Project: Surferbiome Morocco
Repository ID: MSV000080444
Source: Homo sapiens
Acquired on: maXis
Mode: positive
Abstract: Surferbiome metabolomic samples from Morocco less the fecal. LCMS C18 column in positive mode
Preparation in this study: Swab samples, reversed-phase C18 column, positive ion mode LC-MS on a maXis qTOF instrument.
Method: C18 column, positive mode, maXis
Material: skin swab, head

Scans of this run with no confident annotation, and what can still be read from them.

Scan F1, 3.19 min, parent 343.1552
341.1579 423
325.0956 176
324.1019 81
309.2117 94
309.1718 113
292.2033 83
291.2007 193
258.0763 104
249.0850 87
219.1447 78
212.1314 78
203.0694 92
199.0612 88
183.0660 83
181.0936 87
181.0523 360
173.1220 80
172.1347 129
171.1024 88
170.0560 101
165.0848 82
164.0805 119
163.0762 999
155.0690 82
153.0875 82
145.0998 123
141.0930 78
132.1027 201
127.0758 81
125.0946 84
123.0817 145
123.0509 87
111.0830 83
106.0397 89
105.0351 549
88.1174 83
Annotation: Tentatively Di(propylene glycol) dibenzoate, CC(COCC(C)OC(=O)c1ccccc1)OC(=O)c1ccccc1 or a related isomer (C20H22O5, [M+H]+). Estimated probability 0.57.
Possible structures for C20H22O5 [M+H]+ (probability): Di(propylene glycol) dibenzoate, CC(COCC(C)OC(=O)c1ccccc1)OC(=O)c1ccccc1 0.43; 2-(2-benzoyloxypropoxy)propyl benzoate, CC(COC(=O)c1ccccc1)OCC(C)OC(=O)c1ccccc1 0.17; 3-(3-benzoyloxypropoxy)propyl benzoate, O=C(OCCCOCCCOC(=O)c1ccccc1)c1ccccc1 0.11; not listed 0.29
Peaks: m/z 199.0612 C9H11O5+; m/z 183.0660 C9H11O4+; m/z 181.0523 C9H9O4+; m/z 171.1024 C9H15O3+; m/z 163.0762 C10H11O2+; m/z 141.0930 C8H13O2+; m/z 127.0758 C7H11O2+; m/z 123.0817 C8H11O+; m/z 111.0830 C7H11O+; m/z 105.0351 C7H5O+

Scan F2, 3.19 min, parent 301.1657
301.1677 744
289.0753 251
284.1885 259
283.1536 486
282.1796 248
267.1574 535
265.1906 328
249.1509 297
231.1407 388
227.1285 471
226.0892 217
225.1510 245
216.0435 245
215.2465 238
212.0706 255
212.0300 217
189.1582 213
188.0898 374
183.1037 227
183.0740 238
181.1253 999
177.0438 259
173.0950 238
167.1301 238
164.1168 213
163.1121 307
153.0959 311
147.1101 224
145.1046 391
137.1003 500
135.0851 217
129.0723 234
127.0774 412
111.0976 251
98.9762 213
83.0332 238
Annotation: Mass differences fit H2O to 283.1536, HCl to 265.1906.

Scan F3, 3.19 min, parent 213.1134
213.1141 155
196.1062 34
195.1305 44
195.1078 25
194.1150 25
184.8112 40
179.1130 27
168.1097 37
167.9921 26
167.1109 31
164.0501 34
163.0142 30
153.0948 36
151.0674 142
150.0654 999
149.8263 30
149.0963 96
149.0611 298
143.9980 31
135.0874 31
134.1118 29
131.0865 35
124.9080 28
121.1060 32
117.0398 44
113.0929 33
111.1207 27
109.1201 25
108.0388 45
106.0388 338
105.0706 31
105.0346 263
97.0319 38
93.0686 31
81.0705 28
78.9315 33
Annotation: Tentative composition C11H17O4+. This spectrum alone may not be enough to confirm it. Much of the strong signal is not assigned to this ion.

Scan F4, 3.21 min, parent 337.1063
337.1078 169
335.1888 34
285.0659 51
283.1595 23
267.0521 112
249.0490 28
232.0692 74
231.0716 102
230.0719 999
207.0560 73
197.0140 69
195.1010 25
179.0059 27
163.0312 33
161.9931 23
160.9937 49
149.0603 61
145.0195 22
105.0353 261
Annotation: Likely Diethylene glycol dibenzoate, O=C(OCCOCCOC(=O)c1ccccc1)c1ccccc1 (C18H18O5, [M+Na]+). Estimated probability 0.81.
Possible structures for C18H18O5 [M+Na]+ (probability): Diethylene glycol dibenzoate, O=C(OCCOCCOC(=O)c1ccccc1)c1ccccc1 0.81; not listed 0.19
Peaks: m/z 337.1078 precursor; m/z 105.0353 C7H5O+ benzoyl

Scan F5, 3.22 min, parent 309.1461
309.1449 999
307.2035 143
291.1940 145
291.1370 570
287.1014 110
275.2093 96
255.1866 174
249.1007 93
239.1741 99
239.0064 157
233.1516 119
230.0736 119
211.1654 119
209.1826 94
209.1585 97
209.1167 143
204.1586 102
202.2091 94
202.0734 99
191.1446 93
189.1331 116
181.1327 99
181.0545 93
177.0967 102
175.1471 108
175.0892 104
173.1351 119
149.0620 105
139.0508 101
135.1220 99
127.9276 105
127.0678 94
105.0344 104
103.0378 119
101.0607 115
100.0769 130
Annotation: Tentative composition C15H21N2O5+. A better scan would help confirm this.

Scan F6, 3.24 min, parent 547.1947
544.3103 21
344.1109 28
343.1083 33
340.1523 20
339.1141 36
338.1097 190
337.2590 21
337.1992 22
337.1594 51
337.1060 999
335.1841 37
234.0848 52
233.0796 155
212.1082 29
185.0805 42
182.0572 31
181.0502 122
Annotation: Formula candidates: C26H31N2O11+ 0.12.

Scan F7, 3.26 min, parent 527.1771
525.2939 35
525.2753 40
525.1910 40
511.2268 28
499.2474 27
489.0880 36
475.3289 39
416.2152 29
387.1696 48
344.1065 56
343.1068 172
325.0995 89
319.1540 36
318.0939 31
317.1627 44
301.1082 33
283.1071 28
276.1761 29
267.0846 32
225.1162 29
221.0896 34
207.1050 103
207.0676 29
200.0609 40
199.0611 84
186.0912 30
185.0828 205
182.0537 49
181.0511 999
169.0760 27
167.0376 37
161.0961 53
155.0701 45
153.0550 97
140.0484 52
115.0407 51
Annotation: Ion C24H31O13+, likely [M+H]+ of C24H30O13; structure open. Estimated probability 0.79.
Possible structures for C24H30O13 [M+H]+ (probability): COc1cc(C(=O)OCC2OC(Oc3cc(OC)c(OC)c(OC)c3)C(O)C(O)C2O)cc(OC)c1O 0.20; not listed 0.80
Peaks: m/z 387.1696 C18H27O9+; m/z 343.1068 C15H19O9+; m/z 317.1627 C15H25O7+; m/z 207.1050 C12H15O3+; m/z 199.0611 C9H11O5+; m/z 185.0828 C9H13O4+; m/z 181.0511 C9H9O4+; m/z 161.0961 C11H13O+; m/z 155.0701 C8H11O3+; m/z 153.0550 C8H9O3+; m/z 115.0407 C5H7O3+

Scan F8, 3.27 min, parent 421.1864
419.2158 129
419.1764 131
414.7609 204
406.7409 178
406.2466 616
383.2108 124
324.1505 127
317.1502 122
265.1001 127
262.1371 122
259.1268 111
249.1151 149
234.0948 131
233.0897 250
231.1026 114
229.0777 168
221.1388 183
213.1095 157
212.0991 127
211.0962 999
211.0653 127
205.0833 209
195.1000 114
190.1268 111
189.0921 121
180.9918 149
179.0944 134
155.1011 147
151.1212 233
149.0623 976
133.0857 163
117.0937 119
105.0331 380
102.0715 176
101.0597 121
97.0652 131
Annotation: Tentative composition C22H29O8+. This ion alone may not settle the call.

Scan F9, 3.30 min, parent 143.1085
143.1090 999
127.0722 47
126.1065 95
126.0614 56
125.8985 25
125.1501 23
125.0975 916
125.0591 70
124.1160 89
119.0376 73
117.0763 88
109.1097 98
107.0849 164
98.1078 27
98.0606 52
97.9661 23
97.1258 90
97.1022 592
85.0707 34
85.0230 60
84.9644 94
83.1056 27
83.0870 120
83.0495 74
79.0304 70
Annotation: Ion C8H15O2+, likely [M+H]+ of C8H14O2; structure open. Likely class: Lactones. A better scan would help confirm this. Estimated probability 0.92.
Possible structures for C8H14O2 [M+H]+ (probability): CCCC1CCCC(=O)O1 0.34; gamma-Octanolactone, CCCCC1CCC(=O)O1 0.11; not listed 0.55
Peaks: m/z 143.1090 precursor; m/z 125.0975 C8H13O+ loss of H2O; m/z 107.0849 C8H11+ loss of 2 H2O; m/z 97.1022 C7H13+ loss of CH2O2; m/z 83.0870 C6H11+ loss of C2H4O2; m/z 83.0495 C5H7O+ loss of C3H8O

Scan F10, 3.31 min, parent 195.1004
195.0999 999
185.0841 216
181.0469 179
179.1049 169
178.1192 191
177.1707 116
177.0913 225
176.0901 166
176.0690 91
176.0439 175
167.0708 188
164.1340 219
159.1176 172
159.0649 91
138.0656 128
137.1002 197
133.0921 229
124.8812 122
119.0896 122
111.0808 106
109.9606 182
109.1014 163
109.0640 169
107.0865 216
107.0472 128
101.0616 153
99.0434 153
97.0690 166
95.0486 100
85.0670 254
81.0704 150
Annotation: Tentative composition C9H16NaO3+. This ion alone may not settle the call.

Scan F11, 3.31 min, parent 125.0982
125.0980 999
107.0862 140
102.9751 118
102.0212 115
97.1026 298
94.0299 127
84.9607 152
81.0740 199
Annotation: Ion formula C8H13O+; adduct and structure open. A better scan would help confirm this.

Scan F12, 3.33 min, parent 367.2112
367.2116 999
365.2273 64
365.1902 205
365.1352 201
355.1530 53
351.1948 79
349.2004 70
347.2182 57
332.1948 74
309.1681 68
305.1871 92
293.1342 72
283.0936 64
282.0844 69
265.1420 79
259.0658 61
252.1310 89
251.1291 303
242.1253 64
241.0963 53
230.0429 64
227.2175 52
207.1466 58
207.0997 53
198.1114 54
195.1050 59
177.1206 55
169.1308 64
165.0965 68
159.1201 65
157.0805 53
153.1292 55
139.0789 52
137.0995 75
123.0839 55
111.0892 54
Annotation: Tentative composition C18H32NaO6+. This ion alone may not settle the call.

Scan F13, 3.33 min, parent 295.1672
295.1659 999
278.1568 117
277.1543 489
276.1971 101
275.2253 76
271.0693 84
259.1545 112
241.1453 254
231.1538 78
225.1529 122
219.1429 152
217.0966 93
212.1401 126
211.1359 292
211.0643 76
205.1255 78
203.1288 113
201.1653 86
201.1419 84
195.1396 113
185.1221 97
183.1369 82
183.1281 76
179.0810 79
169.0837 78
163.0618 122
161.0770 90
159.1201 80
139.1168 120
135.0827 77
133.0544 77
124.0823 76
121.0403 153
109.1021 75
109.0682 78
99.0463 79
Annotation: Formula candidates: C15H23N2O4+ 0.72. The first would be C15H22N2O4 as [M+H]+. Under C15H23N2O4+: peaks explained: 277.1543 C15H21N2O3+, 241.1453 C13H21O4+, 225.1529 C13H21O3+, 211.1359 C12H19O3+, 205.1255 C13H17O2+, 203.1288 C10H19O4+, 201.1419 C13H17N2+, 195.1396 C12H19O2+, 135.0827 C9H11O+, 121.0403 C6H5N2O+, 109.1021 C8H13+, 99.0463 C5H7O2+.

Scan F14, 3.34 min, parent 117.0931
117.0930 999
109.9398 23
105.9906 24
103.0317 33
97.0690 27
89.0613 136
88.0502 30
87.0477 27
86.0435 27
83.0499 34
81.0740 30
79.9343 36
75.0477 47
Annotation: Ion formula C6H13O2+; adduct and structure open. A better scan would help confirm this.

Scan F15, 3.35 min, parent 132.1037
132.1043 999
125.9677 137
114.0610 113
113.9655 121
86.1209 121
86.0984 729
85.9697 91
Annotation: Ion C6H14NO2+, likely [M+H]+ of C6H13NO2; structure open. Likely class: Carboxylic acids and derivatives. A better scan would help confirm this. Estimated probability 0.92.
Possible structures for C6H13NO2 [M+H]+ (probability): Leucine, CC(C)CC(N)C(=O)O 0.21; Isoleucine, CCC(C)C(N)C(=O)O 0.04; not listed 0.75
Peaks: m/z 132.1043 precursor; m/z 86.0984 C5H12N+ loss of CH2O2
